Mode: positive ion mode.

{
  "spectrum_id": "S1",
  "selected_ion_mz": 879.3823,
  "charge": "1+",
  "data": [[145.0284, 23, "C9H5O2+"], [177.0547, 100, "C10H9O3+"], [178.0582, 9], [265.1547, 13, "C14H21N2O3+"], [291.1335, 9, "C15H19N2O4+"], [325.1069, 14], [351.0864, 23], [422.1592, 10, "C24H24NO6+"], [439.1861, 23, "C24H27N2O6+"], [703.3342, 19]]
}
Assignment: Ion C48H55N4O12+, likely [M+H]+ of C48H54N4O12; structure open. RT 3.8 min.

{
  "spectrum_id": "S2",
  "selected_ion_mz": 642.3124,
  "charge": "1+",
  "data": [[85.0285, 31, "C4H5O2+"], [97.0285, 100, "C5H5O2+"], [115.0390, 47, "C5H7O3+"], [127.0390, 11, "C6H7O3+"], [141.0182, 47, "C6H5O4+"], [159.0290, 16, "C6H7O5+"], [181.0495, 10, "C9H9O4+"], [273.0602, 12, "C11H13O8+"], [283.2416, 12, "C21H31+"], [299.1998, 12, "C20H27O2+"]]
}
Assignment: Ion C31H48NO13+, likely [M+NH4]+ of C31H44O13; structure open. This ion alone may not settle the call. RT 3.8 min.

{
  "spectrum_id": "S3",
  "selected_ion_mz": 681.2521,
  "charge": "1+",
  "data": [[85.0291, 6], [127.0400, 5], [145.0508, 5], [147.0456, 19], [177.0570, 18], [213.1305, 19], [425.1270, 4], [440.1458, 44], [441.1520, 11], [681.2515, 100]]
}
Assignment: Tentative composition C34H42NaO13+. A better scan would help confirm this. RT 3.8 min.

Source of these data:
Sample origin: Zea mays with Bacillus subtilis
Mass spectrometer: Q-Exactive
Study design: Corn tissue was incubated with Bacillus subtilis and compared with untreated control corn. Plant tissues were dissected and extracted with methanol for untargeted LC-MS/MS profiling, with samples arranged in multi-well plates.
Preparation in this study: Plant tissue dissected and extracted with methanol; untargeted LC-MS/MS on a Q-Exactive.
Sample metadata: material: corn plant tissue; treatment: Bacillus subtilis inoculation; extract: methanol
Data set: Corn-Bacillus Interaction V
Keywords: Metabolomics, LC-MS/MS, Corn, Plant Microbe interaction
